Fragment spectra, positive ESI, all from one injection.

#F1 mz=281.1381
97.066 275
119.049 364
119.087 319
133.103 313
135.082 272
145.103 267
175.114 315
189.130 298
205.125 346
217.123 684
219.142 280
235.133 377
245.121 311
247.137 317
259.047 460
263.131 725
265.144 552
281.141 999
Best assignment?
Precursor loses CH2O2 to 235.133, CH2O2 + H2O to 217.123. Formula: undetermined. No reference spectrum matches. Observed at 2.8 min.

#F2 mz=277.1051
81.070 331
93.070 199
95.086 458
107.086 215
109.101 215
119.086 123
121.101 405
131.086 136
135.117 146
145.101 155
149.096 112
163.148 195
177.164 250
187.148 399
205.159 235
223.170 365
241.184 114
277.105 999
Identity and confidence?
Best ion formula, uncertain: C13H18NaO5+. Observed at 2.8 min.
Peak assignments: 277.105 C13H18NaO5+ precursor | 149.096 C10H13O+ | 145.101 C11H13+ | 135.117 C10H15+ | 131.086 C10H11+ | 121.101 C9H13+ | 119.086 C9H11+ | 109.101 C8H13+ | 107.086 C8H11+ | 95.086 C7H11+ | 93.070 C7H9+ | 81.070 C6H9+

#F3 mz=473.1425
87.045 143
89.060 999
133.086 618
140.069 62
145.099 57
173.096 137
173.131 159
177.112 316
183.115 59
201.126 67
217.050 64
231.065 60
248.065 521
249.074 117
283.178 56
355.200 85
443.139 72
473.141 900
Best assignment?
Best ion formula, uncertain: C22H26NaO10+. Observed at 2.8 min.
Peak assignments: 473.141 C22H26NaO10+ precursor | 249.074 C11H14NaO5+ | 248.065 C11H13NaO5+• | 231.065 C13H11O4+ | 217.050 C12H9O4+ | 201.126 C12H18NaO+ | 177.112 C8H17O4+ | 173.096 C12H13O+ | 133.086 C6H13O3+ | 89.060 C4H9O2+ | 87.045 C4H7O2+

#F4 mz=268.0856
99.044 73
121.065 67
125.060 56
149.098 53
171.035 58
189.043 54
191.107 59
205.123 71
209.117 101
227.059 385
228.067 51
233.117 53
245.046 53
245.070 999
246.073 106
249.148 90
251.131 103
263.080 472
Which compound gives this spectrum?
Fragments with one fitting formula: 125.060 C7H9O2+, 121.065 C8H9O+, 99.044 C5H7O2+. Formula: undetermined. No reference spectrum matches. Observed at 2.8 min.

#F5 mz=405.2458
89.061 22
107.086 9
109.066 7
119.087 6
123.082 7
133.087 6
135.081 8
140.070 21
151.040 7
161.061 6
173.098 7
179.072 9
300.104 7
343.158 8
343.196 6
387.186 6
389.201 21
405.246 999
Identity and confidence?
Composition C18H38NaO8+; not identified further. Another ion of the same compound would help confirm this. Observed at 2.8 min.

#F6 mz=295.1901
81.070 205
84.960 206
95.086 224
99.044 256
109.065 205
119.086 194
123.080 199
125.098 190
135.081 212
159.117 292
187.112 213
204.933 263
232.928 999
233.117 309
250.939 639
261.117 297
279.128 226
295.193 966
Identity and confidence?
Fragments with one fitting formula: 159.117 C12H15+, 135.081 C9H11O+, 119.086 C9H11+, 109.065 C7H9O+, 99.044 C5H7O2+, 95.086 C7H11+, 81.070 C6H9+. Formula: undetermined. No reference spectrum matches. Observed at 2.8 min.

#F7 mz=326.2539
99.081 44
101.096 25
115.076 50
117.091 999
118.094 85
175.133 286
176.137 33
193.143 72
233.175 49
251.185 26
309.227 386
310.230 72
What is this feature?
[M+NH4]+ of C15H32O6; a weak lead is PPG (5), CC(O)COC(C)COC(C)COC(C)COC(C)CO or something close to it. Class: Organooxygen compounds. Observed at 2.9 min.
Ranked candidates for C15H32O6 [M+NH4]+: PPG (5), CC(O)COC(C)COC(C)COC(C)COC(C)CO: 0.33 | OCCCOCCCOCCCOCCCOCCCO: 0.22 | CC(O)COCC(C)OCC(C)OCC(C)OCC(C)O (in silico): 0.06 | CC(O)COC(C)COCC(C)OCC(C)OCC(C)O: 0.04 | CC(O)COCC(C)OC(C)COCC(C)OC(C)CO: 0.03 | none of these: 0.32
Peak assignments: 309.227 C15H33O6+ (NH3 lost) | 233.175 C12H25O4+ (C3H11NO2 lost) | 193.143 C9H21O4+ | 175.133 C9H19O3+ | 117.091 C6H13O2+ | 115.076 C6H11O2+ | 99.081 C6H11O+

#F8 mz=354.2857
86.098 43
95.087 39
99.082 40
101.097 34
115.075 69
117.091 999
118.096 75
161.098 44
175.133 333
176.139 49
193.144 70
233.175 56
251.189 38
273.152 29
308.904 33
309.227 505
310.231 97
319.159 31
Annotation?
Likely formula C17H36O6 ([M+NH4]+, ion C17H40NO6+). Observed at 2.9 min.
Ranked candidates for C17H36O6 [M+NH4]+: CCOCC(C)OCC(C)OCC(C)OCC(C)OCC(C)O: 0.17 | CCOC(C)COC(C)COC(C)COC(C)COC(C)CO: 0.05 | none of these: 0.78
Peak assignments: 309.227 C15H33O6+ (C2H7N lost) | 193.144 C9H21O4+ | 175.133 C9H19O3+ | 117.091 C6H13O2+ | 115.075 C6H11O2+

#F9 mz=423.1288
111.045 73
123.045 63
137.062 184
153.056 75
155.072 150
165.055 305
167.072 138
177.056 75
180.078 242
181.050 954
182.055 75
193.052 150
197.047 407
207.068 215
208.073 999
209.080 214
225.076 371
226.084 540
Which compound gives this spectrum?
Formula: undetermined. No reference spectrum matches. Observed at 2.9 min.

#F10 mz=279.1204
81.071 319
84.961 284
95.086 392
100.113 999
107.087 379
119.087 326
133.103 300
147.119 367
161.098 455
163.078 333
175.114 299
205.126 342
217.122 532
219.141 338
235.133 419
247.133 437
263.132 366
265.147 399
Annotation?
Best ion formula, uncertain: C13H20NaO5+. Another ion of the same compound would help confirm this. Much of the strong signal is not assigned to this ion. Observed at 2.9 min.

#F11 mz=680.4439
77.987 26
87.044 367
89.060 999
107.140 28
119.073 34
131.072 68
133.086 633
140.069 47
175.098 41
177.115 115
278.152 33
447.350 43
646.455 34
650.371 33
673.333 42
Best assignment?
Likely formula C30H62O15 ([M+NH4]+, ion C30H66NO15+). Class: Organooxygen compounds. Observed at 2.9 min.
Ranked candidates for C30H62O15 [M+NH4]+: CCOCCOCCOCCOCCOCCOCCOCCOCCOCCOCCOCCOCCOCCOCCO: 0.43 | OCCOCCOCCOCCOCCOCCOCCCCOCCOCCOCCOCCOCCOCCOCCO: 0.17 | none of these: 0.40
Peak assignments: 177.115 C11H15NO+• | 133.086 C6H13O3+ | 89.060 C4H9O2+ | 87.044 C4H7O2+

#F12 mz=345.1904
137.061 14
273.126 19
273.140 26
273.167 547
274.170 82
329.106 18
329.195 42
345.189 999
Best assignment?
Likely formula C15H30O7 ([M+Na]+, ion C15H30NaO7+). Observed at 2.9 min.
Ranked candidates for C15H30O7 [M+Na]+: CCCCOCCOCCOCCOCCOCCC(=O)O: 0.48 | CC(O)COC(C)COC(C)COC(C)COCCC(=O)O: 0.08 | none of these: 0.44
Peak assignments: 345.189 C15H30NaO7+ precursor | 273.167 C12H26NaO5+ (C3H4O2 lost)

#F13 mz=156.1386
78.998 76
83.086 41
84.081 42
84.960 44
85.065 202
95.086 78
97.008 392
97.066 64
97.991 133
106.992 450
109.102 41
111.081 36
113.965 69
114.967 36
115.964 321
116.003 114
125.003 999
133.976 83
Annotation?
Best ion formula, uncertain: C9H18NO+. May be an in-source fragment. Much of the strong signal is not assigned to this ion. Observed at 2.9 min.

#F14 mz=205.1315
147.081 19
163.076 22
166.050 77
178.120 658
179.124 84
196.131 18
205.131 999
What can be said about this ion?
Best ion formula, uncertain: C10H18N2NaO+. Observed at 2.9 min.
Peak assignments: 205.131 C10H18N2NaO+ precursor | 178.120 C9H17NNaO+ (HCN lost)

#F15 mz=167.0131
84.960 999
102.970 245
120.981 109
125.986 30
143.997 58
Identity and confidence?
Likely inorganic or metal-containing ion. Observed at 2.9 min.

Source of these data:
Species: Zea mays with Bacillus subtilis
Acquired on: Q-Exactive
Preparation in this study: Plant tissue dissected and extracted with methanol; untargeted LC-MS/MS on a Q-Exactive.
Treatment: Bacillus subtilis inoculation
Extract: methanol
Material: corn plant tissue
Study: Corn-Bacillus Interaction V
